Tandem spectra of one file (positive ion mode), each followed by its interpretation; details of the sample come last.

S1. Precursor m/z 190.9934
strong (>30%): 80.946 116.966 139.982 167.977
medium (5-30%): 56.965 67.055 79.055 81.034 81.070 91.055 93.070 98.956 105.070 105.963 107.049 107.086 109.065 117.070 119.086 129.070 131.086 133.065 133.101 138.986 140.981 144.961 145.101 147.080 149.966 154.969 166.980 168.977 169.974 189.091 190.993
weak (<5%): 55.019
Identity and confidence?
Reads as inorganic or metal-containing ion. This scan alone may not settle the call. It comes off at 143 s.

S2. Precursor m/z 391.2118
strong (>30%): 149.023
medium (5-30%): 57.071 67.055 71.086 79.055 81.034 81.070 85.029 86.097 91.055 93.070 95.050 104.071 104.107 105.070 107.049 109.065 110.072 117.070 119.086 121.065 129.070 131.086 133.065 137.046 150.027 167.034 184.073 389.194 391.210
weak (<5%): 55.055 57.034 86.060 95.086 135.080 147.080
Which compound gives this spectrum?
Tentative composition C22H31O6+. It comes off at 145 s.
Peaks: 391.210 C22H31O6+ precursor; 167.034 C8H7O4+; 149.023 C8H5O3+; 147.080 C10H11O+; 137.046 C4H9O5+; 135.080 C9H11O+; 133.065 C9H9O+; 131.086 C10H11+; 129.070 C10H9+; 121.065 C8H9O+; 119.086 C9H11+; 117.070 C9H9+; 109.065 C7H9O+; 107.049 C7H7O+; 105.070 C8H9+; 95.086 C7H11+; 95.050 C6H7O+; 93.070 C7H9+; 91.055 C7H7+; 85.029 C4H5O2+; 81.070 C6H9+; 81.034 C5H5O+; 79.055 C6H7+; 71.086 C5H11+; 67.055 C5H7+; 57.071 C4H9+; 57.034 C3H5O+; 55.055 C4H7+

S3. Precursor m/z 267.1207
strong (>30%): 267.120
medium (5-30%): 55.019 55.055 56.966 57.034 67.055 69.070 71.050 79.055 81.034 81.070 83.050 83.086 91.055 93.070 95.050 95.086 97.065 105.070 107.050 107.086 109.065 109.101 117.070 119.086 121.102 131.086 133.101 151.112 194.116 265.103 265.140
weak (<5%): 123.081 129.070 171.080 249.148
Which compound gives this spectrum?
Fragments with one fitting formula: 131.086 C10H11+, 129.070 C10H9+, 123.081 C8H11O+, 121.102 C9H13+, 117.070 C9H9+, 109.101 C8H13+, 109.065 C7H9O+, 107.086 C8H11+, 105.070 C8H9+, 97.065 C6H9O+, 95.086 C7H11+, 95.050 C6H7O+, 93.070 C7H9+, 91.055 C7H7+, 83.086 C6H11+, 83.050 C5H7O+, 81.070 C6H9+, 81.034 C5H5O+, 79.055 C6H7+, 71.050 C4H7O+, 69.070 C5H9+, 67.055 C5H7+, 57.034 C3H5O+, 55.055 C4H7+, 55.019 C3H3O+. Commonly read as 91.055 (benzyl or tropylium), though other structures fit. It comes off at 143 s.

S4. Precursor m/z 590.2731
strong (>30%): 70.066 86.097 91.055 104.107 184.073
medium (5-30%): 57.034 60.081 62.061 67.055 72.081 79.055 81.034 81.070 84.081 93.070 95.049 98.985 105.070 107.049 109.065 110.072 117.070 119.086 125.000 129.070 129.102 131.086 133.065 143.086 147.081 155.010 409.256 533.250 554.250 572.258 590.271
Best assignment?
Fragments with one fitting formula: 143.086 C11H11+, 131.086 C10H11+, 129.070 C10H9+, 119.086 C9H11+, 117.070 C9H9+, 110.072 C5H8N3+, 109.065 C7H9O+, 107.049 C7H7O+, 105.070 C8H9+, 104.107 C5H14NO+, 95.049 C6H7O+, 93.070 C7H9+, 91.055 C7H7+, 86.097 C5H12N+, 84.081 C5H10N+, 81.070 C6H9+, 81.034 C5H5O+, 79.055 C6H7+, 72.081 C4H10N+, 70.066 C4H8N+, 67.055 C5H7+, 62.061 C2H8NO+, 60.081 C3H10N+, 57.034 C3H5O+. Commonly read as 104.107 (choline), 91.055 (benzyl or tropylium), 84.081 (lysine or pipecolate immonium), though other structures fit. It comes off at 143 s.

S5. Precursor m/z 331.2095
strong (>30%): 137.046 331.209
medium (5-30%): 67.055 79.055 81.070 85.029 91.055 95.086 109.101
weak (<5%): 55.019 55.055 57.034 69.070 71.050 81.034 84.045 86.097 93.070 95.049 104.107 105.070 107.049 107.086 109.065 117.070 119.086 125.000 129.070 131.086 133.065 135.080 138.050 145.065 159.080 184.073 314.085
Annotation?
Tentative composition C15H32NaO6+. Another ion of the same compound would help confirm this. It comes off at 145 s.
Peaks: 331.209 C15H32NaO6+ precursor; 137.046 C4H9O5+; 109.101 C8H13+; 107.049 C7H7O+; 105.070 C8H9+; 95.086 C7H11+; 93.070 C7H9+; 91.055 C7H7+; 85.029 C4H5O2+; 81.070 C6H9+; 79.055 C6H7+; 67.055 C5H7+

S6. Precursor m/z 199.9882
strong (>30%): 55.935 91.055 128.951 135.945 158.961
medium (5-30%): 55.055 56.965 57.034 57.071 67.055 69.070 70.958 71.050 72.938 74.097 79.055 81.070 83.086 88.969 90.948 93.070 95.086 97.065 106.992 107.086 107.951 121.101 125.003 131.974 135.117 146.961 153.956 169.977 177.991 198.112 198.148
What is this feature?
Probably not a sample metabolite as such: iron adduct ion, FeC5H8N2O3+. It comes off at 144 s.

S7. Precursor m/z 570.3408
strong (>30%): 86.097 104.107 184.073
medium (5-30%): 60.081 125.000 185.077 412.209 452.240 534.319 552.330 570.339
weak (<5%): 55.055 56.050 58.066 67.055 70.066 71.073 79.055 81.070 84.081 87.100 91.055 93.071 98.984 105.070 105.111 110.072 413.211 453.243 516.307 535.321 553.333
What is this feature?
Tentatively the lipid LPC 18:1;O3 (C26H52NO10P, [M+H]+). This scan alone may not settle the call. It comes off at 143 s.
Peaks: 570.339 C26H53NO10P+ precursor; 552.330 C26H51NO9P+ (loss of H2O); 534.319 C26H49NO8P+ (loss of 2 H2O); 452.240 C20H39NO8P+; 184.073 C5H15NO4P+; 125.000 C2H6O4P+; 104.107 C5H14NO+; 86.097 C5H12N+; 60.081 C3H10N+

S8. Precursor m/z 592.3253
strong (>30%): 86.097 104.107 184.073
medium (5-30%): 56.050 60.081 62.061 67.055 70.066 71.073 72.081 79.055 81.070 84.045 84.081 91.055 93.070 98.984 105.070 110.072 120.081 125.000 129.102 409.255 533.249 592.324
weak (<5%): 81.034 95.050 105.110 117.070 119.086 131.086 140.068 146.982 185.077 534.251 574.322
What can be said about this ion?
Tentatively 2-(prostaglandin H2)-glycero-3-phosphocholine, CCCCCC(O)C=CC1C2CC(OO2)C1CC=CCCCC(=O)OC(CO)COP(=O)([O-])OCC[N+](C)(C)C or a related isomer (C28H50NO10P, [M+H]+). Class: Fatty Acyls. It comes off at 145 s.
Peaks: 592.324 C28H51NO10P+ precursor; 184.073 C5H15NO4P+; 125.000 C2H6O4P+; 120.081 C8H10N+; 117.070 C9H9+; 105.070 C8H9+; 104.107 C5H14NO+; 98.984 H4O4P+; 93.070 C7H9+; 91.055 C7H7+; 86.097 C5H12N+; 84.081 C5H10N+; 84.045 C4H6NO+; 81.070 C6H9+; 79.055 C6H7+; 72.081 C4H10N+; 70.066 C4H8N+; 67.055 C5H7+; 62.061 C2H8NO+; 60.081 C3H10N+; 56.050 C3H6N+
Possible structures for C28H50NO10P [M+H]+ (probability): 2-(prostaglandin H2)-glycero-3-phosphocholine, CCCCCC(O)C=CC1C2CC(OO2)C1CC=CCCCC(=O)OC(CO)COP(=O)([O-])OCC[N+](C)(C)C: 0.16; 2-(prostaglandin E2)-glycero-3-phosphocholine, CCCCCC(O)C=CC1C(O)CC(=O)C1CC=CCCCC(=O)OC(CO)COP(=O)([O-])OCC[N+](C)(C)C: 0.12; other: 0.72

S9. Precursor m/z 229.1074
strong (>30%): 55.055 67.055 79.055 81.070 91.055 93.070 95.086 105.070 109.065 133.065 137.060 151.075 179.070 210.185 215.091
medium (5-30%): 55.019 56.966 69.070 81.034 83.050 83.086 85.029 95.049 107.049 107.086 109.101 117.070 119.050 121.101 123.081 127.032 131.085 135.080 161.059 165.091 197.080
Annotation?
Neutral losses: C6H10O4 to 83.050, C6H10O5 to 67.055. Fragments with one fitting formula: 123.081 C8H11O+, 121.101 C9H13+, 109.101 C8H13+, 109.065 C7H9O+, 107.086 C8H11+, 107.049 C7H7O+, 105.070 C8H9+, 95.086 C7H11+, 95.049 C6H7O+, 93.070 C7H9+, 91.055 C7H7+, 85.029 C4H5O2+, 83.086 C6H11+, 83.050 C5H7O+, 81.070 C6H9+, 81.034 C5H5O+, 79.055 C6H7+, 69.070 C5H9+, 67.055 C5H7+, 55.055 C4H7+, 55.019 C3H3O+. Commonly read as 91.055 (benzyl or tropylium), though other structures fit. It comes off at 144 s.

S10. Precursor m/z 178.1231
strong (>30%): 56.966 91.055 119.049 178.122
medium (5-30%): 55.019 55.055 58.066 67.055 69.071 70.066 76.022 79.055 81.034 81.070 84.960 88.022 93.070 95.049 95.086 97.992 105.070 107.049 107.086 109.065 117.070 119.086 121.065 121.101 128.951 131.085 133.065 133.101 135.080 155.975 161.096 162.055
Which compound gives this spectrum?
C11H16NO+; most likely C11H15NO as [M+H]+. No structure assigned. This scan alone may not settle the call. It comes off at 145 s.
Peaks: 178.122 C11H16NO+ precursor; 161.096 C11H13O+ (loss of NH3); 135.080 C9H11O+ (loss of C2H5N); 133.101 C10H13+ (loss of CH3NO); 133.065 C9H9O+ (loss of C2H7N); 131.085 C10H11+ (loss of CH5NO); 121.101 C9H13+ (loss of C2H3NO); 121.065 C8H9O+ (loss of C3H7N); 119.086 C9H11+ (loss of C2H5NO); 119.049 C8H7O+ (loss of C3H9N); 117.070 C9H9+ (loss of C2H7NO); 109.065 C7H9O+ (loss of C4H7N); 107.086 C8H11+ (loss of C3H5NO); 107.049 C7H7O+ (loss of C4H9N); 105.070 C8H9+ (loss of C3H7NO); 95.086 C7H11+ (loss of C4H5NO); 95.049 C6H7O+ (loss of C5H9N); 93.070 C7H9+ (loss of C4H7NO); 91.055 C7H7+ (loss of C4H9NO); 81.070 C6H9+ (loss of C5H7NO); 81.034 C5H5O+ (loss of C6H11N); 79.055 C6H7+ (loss of C5H9NO); 70.066 C4H8N+; 69.071 C5H9+; 67.055 C5H7+; 58.066 C3H8N+; 55.055 C4H7+; 55.019 C3H3O+

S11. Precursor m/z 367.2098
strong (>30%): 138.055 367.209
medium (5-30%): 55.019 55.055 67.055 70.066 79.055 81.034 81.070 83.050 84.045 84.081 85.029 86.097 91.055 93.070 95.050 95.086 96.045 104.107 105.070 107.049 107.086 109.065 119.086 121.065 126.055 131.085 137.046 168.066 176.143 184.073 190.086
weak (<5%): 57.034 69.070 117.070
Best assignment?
Fragments with one fitting formula: 131.085 C10H11+, 121.065 C8H9O+, 119.086 C9H11+, 117.070 C9H9+, 109.065 C7H9O+, 107.086 C8H11+, 107.049 C7H7O+, 105.070 C8H9+, 104.107 C5H14NO+, 96.045 C5H6NO+, 95.086 C7H11+, 95.050 C6H7O+, 93.070 C7H9+, 91.055 C7H7+, 86.097 C5H12N+, 85.029 C4H5O2+, 84.081 C5H10N+, 84.045 C4H6NO+, 83.050 C5H7O+, 81.070 C6H9+, 81.034 C5H5O+, 79.055 C6H7+, 70.066 C4H8N+, 69.070 C5H9+, 67.055 C5H7+, 57.034 C3H5O+, 55.055 C4H7+, 55.019 C3H3O+. Commonly read as 104.107 (choline), 91.055 (benzyl or tropylium), 70.066 (proline immonium), though other structures fit. It comes off at 145 s.

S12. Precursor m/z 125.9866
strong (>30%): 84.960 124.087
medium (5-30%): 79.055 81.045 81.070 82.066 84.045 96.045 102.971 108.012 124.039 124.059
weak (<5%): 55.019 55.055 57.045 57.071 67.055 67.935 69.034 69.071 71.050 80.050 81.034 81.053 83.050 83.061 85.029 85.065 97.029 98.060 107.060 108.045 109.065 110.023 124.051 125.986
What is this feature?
Unknown. It comes off at 144 s.

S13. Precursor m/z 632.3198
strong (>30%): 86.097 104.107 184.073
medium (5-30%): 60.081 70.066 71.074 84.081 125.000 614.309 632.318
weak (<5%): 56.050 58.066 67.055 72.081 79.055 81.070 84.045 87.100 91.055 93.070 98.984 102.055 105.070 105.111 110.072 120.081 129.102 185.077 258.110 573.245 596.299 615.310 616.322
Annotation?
Fragments with one fitting formula: 104.107 C5H14NO+, 86.097 C5H12N+, 84.081 C5H10N+, 70.066 C4H8N+, 60.081 C3H10N+. Commonly read as 104.107 (choline), though other structures fit. It comes off at 143 s.

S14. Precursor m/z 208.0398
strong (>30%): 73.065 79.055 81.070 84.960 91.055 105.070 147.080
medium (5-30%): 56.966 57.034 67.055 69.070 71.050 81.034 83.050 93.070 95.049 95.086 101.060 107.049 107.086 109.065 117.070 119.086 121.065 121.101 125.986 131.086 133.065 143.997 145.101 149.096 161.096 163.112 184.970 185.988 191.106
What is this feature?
Fragments with one fitting formula: 73.065 C4H9O+, 71.050 C4H7O+, 57.034 C3H5O+. It comes off at 146 s.

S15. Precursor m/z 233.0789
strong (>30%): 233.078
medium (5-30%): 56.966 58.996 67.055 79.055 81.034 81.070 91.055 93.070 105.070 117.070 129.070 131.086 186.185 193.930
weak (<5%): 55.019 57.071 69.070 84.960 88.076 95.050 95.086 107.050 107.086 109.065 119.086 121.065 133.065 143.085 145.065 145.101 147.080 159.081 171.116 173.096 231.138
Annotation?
Tentative composition C11H14NaO4+. This scan alone may not settle the call. It comes off at 144 s.
Peaks: 233.078 C11H14NaO4+ precursor; 159.081 C11H11O+ (loss of H3NaO3); 147.080 C10H11O+ (loss of CH3NaO3); 145.065 C10H9O+ (loss of CH5NaO3); 133.065 C9H9O+; 131.086 C10H11+; 129.070 C10H9+; 121.065 C8H9O+; 119.086 C9H11+; 117.070 C9H9+; 109.065 C7H9O+; 107.086 C8H11+; 107.050 C7H7O+; 105.070 C8H9+; 95.086 C7H11+; 95.050 C6H7O+; 93.070 C7H9+; 91.055 C7H7+; 81.070 C6H9+; 81.034 C5H5O+; 79.055 C6H7+; 69.070 C5H9+; 67.055 C5H7+; 57.071 C4H9+; 55.019 C3H3O+
Possible structures for C11H14O4 [M+Na]+ (probability): Dimethyl carbate, COC(=O)C1C2C=CC(C2)C1C(=O)OC: 0.18; other: 0.82

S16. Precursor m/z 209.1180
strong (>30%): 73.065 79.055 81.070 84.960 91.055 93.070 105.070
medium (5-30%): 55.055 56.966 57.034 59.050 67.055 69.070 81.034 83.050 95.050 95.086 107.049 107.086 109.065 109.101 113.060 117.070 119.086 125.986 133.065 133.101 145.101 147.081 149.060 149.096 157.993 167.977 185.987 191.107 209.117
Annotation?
Tentative composition C12H17O3+. This scan alone may not settle the call. It comes off at 142 s.
Peaks: 209.117 C12H17O3+ precursor; 191.107 C12H15O2+ (loss of H2O); 149.096 C10H13O+ (loss of C2H4O2); 149.060 C9H9O2+ (loss of C3H8O); 147.081 C10H11O+ (loss of C2H6O2); 145.101 C11H13+ (loss of CH2O2 + H2O); 133.101 C10H13+ (loss of C2H4O3); 133.065 C9H9O+ (loss of C3H8O2); 119.086 C9H11+ (loss of C3H6O3); 117.070 C9H9+ (loss of C3H8O3); 113.060 C6H9O2+ (loss of C6H8O); 109.101 C8H13+; 109.065 C7H9O+; 107.086 C8H11+; 107.049 C7H7O+; 105.070 C8H9+; 95.086 C7H11+; 95.050 C6H7O+; 93.070 C7H9+; 91.055 C7H7+; 83.050 C5H7O+; 81.070 C6H9+; 81.034 C5H5O+; 79.055 C6H7+; 73.065 C4H9O+; 69.070 C5H9+; 67.055 C5H7+; 59.050 C3H7O+; 57.034 C3H5O+; 55.055 C4H7+

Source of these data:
Organism: Mus musculus
Mass spectrometer: Q Exactive
This injection: method: C8 column, positive mode, Q Exactive; latitude and longitude as deposited: 35.19 N, 97.44 W; extract: aqueous only, no organic extraction; material: heart slices
Project: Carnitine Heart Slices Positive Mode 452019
